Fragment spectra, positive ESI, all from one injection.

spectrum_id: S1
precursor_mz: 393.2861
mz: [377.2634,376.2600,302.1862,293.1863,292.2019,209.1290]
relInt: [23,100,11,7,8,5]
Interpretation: Tentatively CC(C)(C)C(=O)Nc1cc(NC(=O)C(C)(C)C)cc(NC(=O)C(C)(C)C)c1 (C21H33N3O3, [M+NH4]+). Estimated probability 0.67. RT 4.5 min.
Annotated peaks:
- m/z 376.2600 C21H34N3O3+
- m/z 293.1863 C16H25N2O3+
- m/z 292.2019 C16H26N3O2+
- m/z 209.1290 C11H17N2O2+
Ranked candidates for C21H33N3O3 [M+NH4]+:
- CC(C)(C)C(=O)Nc1cc(NC(=O)C(C)(C)C)cc(NC(=O)C(C)(C)C)c1: 67%
- N-[3,5-bis(2-methylbutanoylamino)phenyl]-2-methylbutanamide, CCC(C)C(=O)Nc1cc(NC(=O)C(C)CC)cc(NC(=O)C(C)CC)c1: 5%
- not listed: 28%

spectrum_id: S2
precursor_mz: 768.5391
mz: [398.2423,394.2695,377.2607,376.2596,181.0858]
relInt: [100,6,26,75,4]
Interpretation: Tentatively CC(C)(C)C(=O)Nc1cc(NC(=O)C(C)(C)C)cc(NC(=O)C(C)(C)C)c1 (C21H33N3O3, [2M+NH4]+). This ion alone may not settle the call. Estimated probability 0.65. RT 4.5 min.
Annotated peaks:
- m/z 376.2596 C21H34N3O3+
- m/z 181.0858 C10H13O3+

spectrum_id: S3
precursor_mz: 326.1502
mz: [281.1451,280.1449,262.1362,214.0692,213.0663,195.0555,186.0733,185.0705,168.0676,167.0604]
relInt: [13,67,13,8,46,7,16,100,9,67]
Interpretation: [M+H]+ of C18H19N3O3; a weak lead is CC(C)CC(NC(=O)c1cc2c(cn1)[nH]c1ccccc12)C(=O)O or something close to it. Estimated probability 0.52. RT 4.7 min.
Annotated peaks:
- m/z 280.1449 C17H18N3O+
- m/z 213.0663 C12H9N2O2+
- m/z 195.0555 C12H7N2O+
- m/z 185.0705 C11H9N2O+
- m/z 167.0604 C11H7N2+
Ranked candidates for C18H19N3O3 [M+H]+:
- CC(C)CC(NC(=O)c1cc2c(cn1)[nH]c1ccccc12)C(=O)O: 52%
- CCC(C)C(NC(=O)c1cc2c(cn1)[nH]c1ccccc12)C(=O)O: 7%
- not listed: 41%

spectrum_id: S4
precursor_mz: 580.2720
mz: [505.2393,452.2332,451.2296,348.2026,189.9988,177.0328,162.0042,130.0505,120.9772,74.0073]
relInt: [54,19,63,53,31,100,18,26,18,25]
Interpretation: C25H46N3O8S2+; most likely C25H45N3O8S2 as [M+H]+. No structure assigned. Likely class: Carboxylic acids and derivatives. Estimated probability 0.90. RT 4.8 min.
Annotated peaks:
- m/z 451.2296 C20H39N2O5S2+
- m/z 177.0328 C5H9N2O3S+
- m/z 130.0505 C5H8NO3+

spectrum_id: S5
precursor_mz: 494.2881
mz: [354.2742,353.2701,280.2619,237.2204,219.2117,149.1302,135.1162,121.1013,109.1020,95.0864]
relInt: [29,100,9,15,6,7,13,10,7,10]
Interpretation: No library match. No formula scored well. Neutral losses: C2H8NO4P to 353.2701. Low-mass fragments fit 121.1013 C9H13+, 109.1020 C8H13+. RT 5.0 min.

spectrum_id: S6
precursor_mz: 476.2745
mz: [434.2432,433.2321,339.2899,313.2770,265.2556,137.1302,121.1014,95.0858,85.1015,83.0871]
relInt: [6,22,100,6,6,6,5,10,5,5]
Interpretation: Best ion formula, uncertain: C21H44NNaO7P+. RT 5.1 min.

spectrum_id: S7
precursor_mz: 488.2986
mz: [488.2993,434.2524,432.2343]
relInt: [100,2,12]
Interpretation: Best ion formula, uncertain: C26H43NNaO6+. A better scan would help confirm this. RT 6.0 min.

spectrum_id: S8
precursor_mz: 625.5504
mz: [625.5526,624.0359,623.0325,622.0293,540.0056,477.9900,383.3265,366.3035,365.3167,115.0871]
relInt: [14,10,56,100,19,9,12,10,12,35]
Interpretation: Ion formula C37H73N2O5+; adduct and structure open. Much of the strong signal is not assigned to this ion. RT 6.1 min.

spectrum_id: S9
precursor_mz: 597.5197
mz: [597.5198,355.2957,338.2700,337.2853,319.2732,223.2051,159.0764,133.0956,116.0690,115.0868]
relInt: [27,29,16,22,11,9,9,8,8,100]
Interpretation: C35H69N2O5+; most likely C35H68N2O5 as [M+H]+. No structure assigned. Likely class: Carboxylic acids and derivatives. Estimated probability 0.97. RT 6.2 min.
Annotated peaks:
- m/z 597.5198 precursor
- m/z 355.2957 C20H39N2O3+
- m/z 338.2700 C20H36NO3+
- m/z 337.2853 C20H37N2O2+
- m/z 159.0764 C6H11N2O3+
- m/z 115.0868 C5H11N2O+
Ranked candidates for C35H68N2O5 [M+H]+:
- CCCCCCCCCCCCC(CC(=O)NC(CCCN)C(=O)O)OC(=O)CCCCCCCCCCCC(C)C (in silico): 7%
- CC(C)CCCCCCCCCCCC(=O)OC(CCCCCCCCCC(C)C)CC(=O)NC(CCCN)C(=O)O (in silico): 5%
- not listed: 88%

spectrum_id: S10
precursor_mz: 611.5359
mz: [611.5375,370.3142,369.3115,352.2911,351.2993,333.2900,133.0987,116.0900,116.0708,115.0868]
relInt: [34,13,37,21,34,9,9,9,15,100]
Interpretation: [M+H]+ of C36H70N2O5; a weak lead is 5-amino-2-(9-undecanoyloxyicosanoylamino)pentanoic acid, CCCCCCCCCCCC(CCCCCCCC(=O)NC(CCCN)C(=O)O)OC(=O)CCCCCCCCCC or something close to it. A better scan would help confirm this. Estimated probability 0.52. RT 6.4 min.
Annotated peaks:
- m/z 611.5375 precursor
- m/z 369.3115 C21H41N2O3+
- m/z 333.2900 C21H37N2O+
- m/z 116.0708 C5H10NO2+
- m/z 115.0868 C5H11N2O+

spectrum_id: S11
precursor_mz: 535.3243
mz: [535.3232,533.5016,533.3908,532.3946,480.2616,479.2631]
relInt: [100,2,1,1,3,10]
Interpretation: Best ion formula, uncertain: C28H48NaO8+. Estimated probability 0.85. RT 6.5 min.
Annotated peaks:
- m/z 535.3232 precursor
- m/z 479.2631 C24H40NaO8+

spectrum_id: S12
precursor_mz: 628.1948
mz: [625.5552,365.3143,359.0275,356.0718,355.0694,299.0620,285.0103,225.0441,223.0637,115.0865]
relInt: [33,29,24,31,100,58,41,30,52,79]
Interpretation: Likely siloxane background ion. A better scan would help confirm this. Estimated probability 0.93. RT 6.7 min.

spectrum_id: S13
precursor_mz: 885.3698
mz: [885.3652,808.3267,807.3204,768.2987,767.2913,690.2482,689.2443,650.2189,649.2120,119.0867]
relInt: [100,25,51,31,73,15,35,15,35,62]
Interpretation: Tentatively CC(C)(c1ccccc1)c1ccc(OP2(=O)OCC3(CO2)COP(=O)(Oc2ccc(C(C)(C)c4ccccc4)cc2C(C)(C)c2ccccc2)OC3)c(C(C)(C)c2ccccc2)c1 (C53H58O8P2, [M+H]+). Estimated probability 0.54. RT 6.7 min.
Annotated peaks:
- m/z 885.3652 precursor
- m/z 807.3204 C47H53O8P2+
- m/z 768.2987 C44H50O8P2+•
- m/z 689.2443 C38H43O8P2+
- m/z 650.2189 C35H40O8P2+•
- m/z 649.2120 C35H39O8P2+
- m/z 119.0867 C9H11+
Ranked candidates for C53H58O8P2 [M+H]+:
- CC(C)(c1ccccc1)c1ccc(OP2(=O)OCC3(CO2)COP(=O)(Oc2ccc(C(C)(C)c4ccccc4)cc2C(C)(C)c2ccccc2)OC3)c(C(C)(C)c2ccccc2)c1: 54%
- not listed: 46%

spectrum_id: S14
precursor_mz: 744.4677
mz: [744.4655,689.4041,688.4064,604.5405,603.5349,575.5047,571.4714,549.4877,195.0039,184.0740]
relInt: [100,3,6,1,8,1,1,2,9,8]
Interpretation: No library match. No formula scored well. Neutral losses: C4H8 to 688.4064. RT 6.8 min.

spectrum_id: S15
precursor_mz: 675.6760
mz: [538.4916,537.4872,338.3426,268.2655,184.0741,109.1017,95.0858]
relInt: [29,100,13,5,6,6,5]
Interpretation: Ion formula C44H87N2O2+; adduct and structure open. Much of the strong signal is not assigned to this ion. RT 6.9 min.

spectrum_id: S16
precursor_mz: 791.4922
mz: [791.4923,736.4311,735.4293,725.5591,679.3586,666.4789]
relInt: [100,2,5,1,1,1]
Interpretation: Best ion formula, uncertain: C42H72NaO12+. Estimated probability 0.62. RT 7.2 min.
Annotated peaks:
- m/z 791.4923 precursor
- m/z 735.4293 C38H64NaO12+

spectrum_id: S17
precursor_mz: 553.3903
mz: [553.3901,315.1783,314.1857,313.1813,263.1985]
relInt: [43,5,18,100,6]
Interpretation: C30H58NaO5S+; most likely C30H58O5S as [M+Na]+. No structure assigned. Estimated probability 0.71. RT 7.6 min.
Annotated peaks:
- m/z 553.3901 precursor
- m/z 313.1813 C15H30NaO3S+
- m/z 263.1985 C15H28NaO2+
Ranked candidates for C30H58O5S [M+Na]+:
- Didodecyl 3,3'-sulphinylbispropionate, CCCCCCCCCCCCOC(=O)CC[S+]([O-])CCC(=O)OCCCCCCCCCCCC: 37%
- not listed: 63%

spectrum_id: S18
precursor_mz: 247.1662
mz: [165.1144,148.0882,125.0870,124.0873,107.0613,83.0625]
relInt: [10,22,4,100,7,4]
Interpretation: Best ion formula, uncertain: C12H19N6+. Estimated probability 0.74. RT 9.2 min.
Annotated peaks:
- m/z 165.1144 C8H13N4+
- m/z 148.0882 C8H10N3+
- m/z 124.0873 C6H10N3+
- m/z 107.0613 C6H7N2+

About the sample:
Species: Escherichia coli
MS platform: impact HD
Sample: genotype: carries pCap05 vector with Akkermansia BGC; extract: methanol-water (4:1); strain: BL21
Title: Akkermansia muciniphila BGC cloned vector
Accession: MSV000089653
